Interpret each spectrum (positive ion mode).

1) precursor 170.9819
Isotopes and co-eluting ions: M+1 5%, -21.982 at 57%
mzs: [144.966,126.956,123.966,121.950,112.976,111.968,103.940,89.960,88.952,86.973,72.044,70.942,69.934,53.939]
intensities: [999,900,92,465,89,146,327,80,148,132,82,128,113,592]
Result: Likely inorganic or metal-containing ion. Confidence 0.80. It comes off at 1.3 min. Collision energy 40.

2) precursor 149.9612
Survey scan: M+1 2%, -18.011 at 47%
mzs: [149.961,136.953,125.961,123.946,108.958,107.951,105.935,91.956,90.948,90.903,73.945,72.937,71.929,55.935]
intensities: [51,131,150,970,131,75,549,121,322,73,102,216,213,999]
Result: Likely inorganic or metal-containing ion. Confidence 0.80. It comes off at 1.3 min. Collision energy 40.

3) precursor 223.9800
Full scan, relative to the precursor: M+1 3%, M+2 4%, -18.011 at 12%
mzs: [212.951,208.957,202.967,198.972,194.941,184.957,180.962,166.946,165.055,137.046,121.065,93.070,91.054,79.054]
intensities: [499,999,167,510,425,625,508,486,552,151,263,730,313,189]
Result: Likely inorganic or metal-containing ion. Confidence 0.80. It comes off at 1.7 min. Collision energy 40.

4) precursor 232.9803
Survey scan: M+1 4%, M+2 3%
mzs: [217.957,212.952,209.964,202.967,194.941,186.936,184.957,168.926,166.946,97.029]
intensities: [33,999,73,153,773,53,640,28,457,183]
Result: Likely inorganic or metal-containing ion. Confidence 0.80. It comes off at 1.7 min. Collision energy 40.

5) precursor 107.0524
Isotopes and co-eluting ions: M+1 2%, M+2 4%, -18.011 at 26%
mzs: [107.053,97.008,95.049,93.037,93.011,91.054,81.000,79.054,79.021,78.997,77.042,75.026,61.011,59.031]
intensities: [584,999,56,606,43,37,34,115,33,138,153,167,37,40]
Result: Tentative composition C4H11OS+. The call may need more than this one scan. It comes off at 1.8 min. Collision energy 40.

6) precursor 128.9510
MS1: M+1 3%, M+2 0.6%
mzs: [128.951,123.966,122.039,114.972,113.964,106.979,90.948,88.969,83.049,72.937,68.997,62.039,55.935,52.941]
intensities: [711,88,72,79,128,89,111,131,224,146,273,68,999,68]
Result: Likely inorganic or metal-containing ion. Confidence 0.80. It comes off at 1.8 min. Collision energy 40.

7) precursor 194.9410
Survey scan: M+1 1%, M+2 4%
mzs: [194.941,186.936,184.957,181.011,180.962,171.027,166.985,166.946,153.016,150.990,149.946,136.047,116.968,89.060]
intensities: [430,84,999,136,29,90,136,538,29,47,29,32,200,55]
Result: Likely inorganic or metal-containing ion. Confidence 0.80. It comes off at 1.8 min. Collision energy 40.

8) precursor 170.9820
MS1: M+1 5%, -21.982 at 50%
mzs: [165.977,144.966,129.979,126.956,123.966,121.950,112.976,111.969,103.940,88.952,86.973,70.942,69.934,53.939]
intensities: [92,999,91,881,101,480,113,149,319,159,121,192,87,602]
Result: Likely inorganic or metal-containing ion. Confidence 0.80. It comes off at 1.9 min. Collision energy 40.

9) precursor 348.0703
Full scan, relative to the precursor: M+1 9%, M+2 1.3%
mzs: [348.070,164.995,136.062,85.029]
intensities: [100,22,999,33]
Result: [M+H]+ of C10H14N5O7P; best candidate, uncertain: adenosine 5'-monophosphate, Nc1ncnc2c1ncn2C1OC(COP(=O)(O)O)C(O)C1O. Class: Purine nucleotides. Confidence 0.54. It comes off at 2.0 min. Collision energy 40.
Candidates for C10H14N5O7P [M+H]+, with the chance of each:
  54% adenosine 5'-monophosphate, Nc1ncnc2c1ncn2C1OC(COP(=O)(O)O)C(O)C1O
  5% 2'-Adenylic acid, Nc1ncnc2c1ncn2C1OC(CO)C(O)C1OP(=O)(O)O
  4% 3'-AMP, Nc1ncnc2c1ncn2C1OC(CO)C(OP(=O)(O)O)C1O
  3% 7-(5-O-phosphono-ribofuranosyl)-7H-purin-2-amine, N=c1nc2ncn(C3OC(COP(=O)(O)O)C(O)C3O)c2c[nH]1
  34% other
Peak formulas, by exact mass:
  348.070 C10H15N5O7P+ (precursor)
  136.062 C5H6N5+

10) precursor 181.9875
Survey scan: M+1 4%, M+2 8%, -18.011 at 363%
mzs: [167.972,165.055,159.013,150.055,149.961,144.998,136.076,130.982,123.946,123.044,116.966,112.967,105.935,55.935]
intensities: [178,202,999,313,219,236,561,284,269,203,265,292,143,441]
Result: Likely inorganic or metal-containing ion. A better scan would help confirm this. Confidence 0.78. It comes off at 2.0 min. Collision energy 40.

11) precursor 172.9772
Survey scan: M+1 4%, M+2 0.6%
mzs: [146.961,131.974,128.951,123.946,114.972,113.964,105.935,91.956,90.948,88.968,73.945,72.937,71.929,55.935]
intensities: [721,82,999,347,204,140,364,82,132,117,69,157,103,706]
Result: Likely inorganic or metal-containing ion. Confidence 0.80. It comes off at 2.3 min. Collision energy 40.

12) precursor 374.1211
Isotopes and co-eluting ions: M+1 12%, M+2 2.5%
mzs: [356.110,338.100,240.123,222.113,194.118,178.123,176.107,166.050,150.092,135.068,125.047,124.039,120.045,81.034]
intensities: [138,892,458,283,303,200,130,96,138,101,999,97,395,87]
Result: Mass differences fit H2O to 356.110, 2 H2O to 338.100. Formula candidates: C17H21NNaO7+, score 0.53; C14H20N3O9+, score 0.17. The first would be C17H21NO7 as [M+Na]+. Under C17H21NNaO7+: fragments: 356.110 C17H19NNaO6+, 240.123 C12H18NO4+, 222.113 C12H16NO3+, 194.118 C11H16NO2+, 178.123 C11H16NO+, 176.107 C11H14NO+, 166.050 C8H8NO3+, 150.092 C9H12NO+, 124.039 C6H6NO2+, 120.045 C7H6NO+, 81.034 C5H5O+. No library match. It comes off at 2.3 min. Collision energy 40.

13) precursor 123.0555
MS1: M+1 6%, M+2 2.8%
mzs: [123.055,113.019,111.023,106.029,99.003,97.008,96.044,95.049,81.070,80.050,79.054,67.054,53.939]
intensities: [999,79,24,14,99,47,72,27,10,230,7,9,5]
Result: [M+H]+ of C6H6N2O, probably Nicotinamide, NC(=O)c1cccnc1. Class: Pyridines and derivatives. Confidence 0.72. It comes off at 2.4 min. Collision energy 40.
Candidates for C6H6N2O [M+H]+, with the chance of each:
  72% Nicotinamide, NC(=O)c1cccnc1
  28% other
Peak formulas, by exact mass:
  123.055 C6H7N2O+ (precursor)
  106.029 C6H4NO+
  96.044 C5H6NO+
  80.050 C5H6N+

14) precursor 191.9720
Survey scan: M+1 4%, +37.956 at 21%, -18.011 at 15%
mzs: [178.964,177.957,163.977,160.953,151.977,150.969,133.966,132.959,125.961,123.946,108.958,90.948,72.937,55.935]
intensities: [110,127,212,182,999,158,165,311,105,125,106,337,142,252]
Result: Likely inorganic or metal-containing ion. Confidence 0.80. It comes off at 2.4 min. Collision energy 40.

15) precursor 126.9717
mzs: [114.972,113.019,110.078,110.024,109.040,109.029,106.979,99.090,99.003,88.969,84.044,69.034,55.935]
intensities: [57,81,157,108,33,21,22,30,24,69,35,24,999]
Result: Likely inorganic or metal-containing ion. Confidence 0.80. The spectrum may be mixed. It comes off at 2.5 min. Collision energy 40.

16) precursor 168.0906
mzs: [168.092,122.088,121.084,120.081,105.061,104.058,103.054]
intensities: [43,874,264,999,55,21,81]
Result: Formula: undetermined. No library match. The spectrum may be mixed. It comes off at 2.5 min. Collision energy 40.

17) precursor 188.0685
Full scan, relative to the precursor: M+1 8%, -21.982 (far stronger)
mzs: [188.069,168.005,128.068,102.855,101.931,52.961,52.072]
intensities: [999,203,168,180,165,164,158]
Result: Composition C9H11NNaO2+; not identified further. This ion alone may not settle the call. It comes off at 2.6 min. Collision energy 40.

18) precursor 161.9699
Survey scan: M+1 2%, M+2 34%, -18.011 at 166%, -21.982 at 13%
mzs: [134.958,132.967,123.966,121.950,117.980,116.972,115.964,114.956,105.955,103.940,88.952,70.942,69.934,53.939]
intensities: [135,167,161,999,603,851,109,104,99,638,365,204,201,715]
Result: Likely inorganic or metal-containing ion. Confidence 0.80. It comes off at 2.7 min. Collision energy 40.

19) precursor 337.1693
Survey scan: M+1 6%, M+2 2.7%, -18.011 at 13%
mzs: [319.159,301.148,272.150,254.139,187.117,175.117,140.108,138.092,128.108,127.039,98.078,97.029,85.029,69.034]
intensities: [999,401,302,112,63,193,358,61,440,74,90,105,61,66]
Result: Mass differences fit H2O to 319.159, 2 H2O to 301.148, C6H10O5 to 175.117. Formula: undetermined. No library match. It comes off at 2.8 min. Collision energy 40.

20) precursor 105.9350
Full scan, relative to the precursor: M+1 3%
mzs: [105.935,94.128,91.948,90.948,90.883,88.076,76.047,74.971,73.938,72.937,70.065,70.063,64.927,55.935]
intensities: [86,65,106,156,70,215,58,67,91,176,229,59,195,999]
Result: Likely inorganic or metal-containing ion. Confidence 0.80. It comes off at 2.9 min. Collision energy 40.

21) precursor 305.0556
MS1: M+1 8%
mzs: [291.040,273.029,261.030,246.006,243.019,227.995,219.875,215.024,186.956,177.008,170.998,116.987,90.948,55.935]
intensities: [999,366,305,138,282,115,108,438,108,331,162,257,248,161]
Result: Likely iron adduct ion: FeC10H19NO6+. Confidence 0.83. It comes off at 3.0 min. Collision energy 40.

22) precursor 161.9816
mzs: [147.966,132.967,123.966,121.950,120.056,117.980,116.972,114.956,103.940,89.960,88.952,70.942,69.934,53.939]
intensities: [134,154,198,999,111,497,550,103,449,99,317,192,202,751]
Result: Likely inorganic or metal-containing ion. Confidence 0.80. The spectrum may be mixed. It comes off at 3.1 min. Collision energy 40.

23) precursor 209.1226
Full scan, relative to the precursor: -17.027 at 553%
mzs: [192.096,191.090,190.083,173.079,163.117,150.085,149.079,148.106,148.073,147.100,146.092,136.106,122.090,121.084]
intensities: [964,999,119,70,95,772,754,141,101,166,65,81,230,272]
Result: Mass differences fit NH3 to 192.096. Formula: undetermined. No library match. It comes off at 3.2 min. Collision energy 40.

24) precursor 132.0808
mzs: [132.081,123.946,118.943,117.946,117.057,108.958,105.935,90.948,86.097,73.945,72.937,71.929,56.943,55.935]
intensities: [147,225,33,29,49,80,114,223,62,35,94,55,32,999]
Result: Tentative composition C9H10N+. Much of the strong signal is not assigned to this ion. The spectrum may be mixed. It comes off at 3.3 min. Collision energy 40.

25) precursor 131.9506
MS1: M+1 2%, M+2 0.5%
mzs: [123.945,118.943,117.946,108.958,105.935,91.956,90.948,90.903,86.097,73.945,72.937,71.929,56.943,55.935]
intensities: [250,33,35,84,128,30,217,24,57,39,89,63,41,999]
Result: Likely inorganic or metal-containing ion. Confidence 0.80. It comes off at 3.5 min. Collision energy 40.

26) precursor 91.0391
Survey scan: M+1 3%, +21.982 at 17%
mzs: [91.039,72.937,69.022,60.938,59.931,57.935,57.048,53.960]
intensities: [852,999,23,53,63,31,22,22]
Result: Likely formula C3H6O3 ([M+H]+, ion C3H7O3+). It comes off at 3.7 min. Collision energy 40.

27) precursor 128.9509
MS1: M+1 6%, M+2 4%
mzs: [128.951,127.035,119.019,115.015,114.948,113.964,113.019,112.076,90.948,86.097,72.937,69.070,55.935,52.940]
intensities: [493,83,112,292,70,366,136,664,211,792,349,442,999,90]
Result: Likely iron adduct ion: FeC2H3NO2+. Confidence 0.97. It comes off at 3.7 min. Collision energy 40.

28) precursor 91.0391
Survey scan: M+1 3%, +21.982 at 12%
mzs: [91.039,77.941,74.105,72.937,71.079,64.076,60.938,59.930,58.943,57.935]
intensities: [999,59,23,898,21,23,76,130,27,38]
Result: Likely formula C3H6O3 ([M+H]+, ion C3H7O3+). It comes off at 4.1 min. Collision energy 40.

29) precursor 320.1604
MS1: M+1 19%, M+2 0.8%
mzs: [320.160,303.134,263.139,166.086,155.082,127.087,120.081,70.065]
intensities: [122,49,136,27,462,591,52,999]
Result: Likely Gly-Pro-Phe, NCC(=O)N1CCCC1C(=O)NC(Cc1ccccc1)C(=O)O or a close isomer (C16H21N3O4, [M+H]+). Class: Polypeptides. Confidence 0.78. It comes off at 4.1 min. Collision energy 40.
Candidates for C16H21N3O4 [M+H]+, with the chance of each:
  78% Gly-Pro-Phe, NCC(=O)N1CCCC1C(=O)NC(Cc1ccccc1)C(=O)O
  22% other
Peak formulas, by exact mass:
  320.160 C16H22N3O4+ (precursor)
  303.134 C16H19N2O4+
  263.139 C14H19N2O3+
  155.082 C7H11N2O2+
  127.087 C6H11N2O+
  120.081 C8H10N+
  70.065 C4H8N+

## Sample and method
Organism: Mus musculus
Mass spectrometer: Thermo Q Exactive HF hybrid Orbitrap
Study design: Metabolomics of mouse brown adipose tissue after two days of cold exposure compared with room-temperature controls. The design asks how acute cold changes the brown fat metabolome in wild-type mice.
Run details: method: positive mode, BEH C18; genotype: wild type; treatment: room temperature control 23 C; material: brown adipose tissue; time: 2 days
Project: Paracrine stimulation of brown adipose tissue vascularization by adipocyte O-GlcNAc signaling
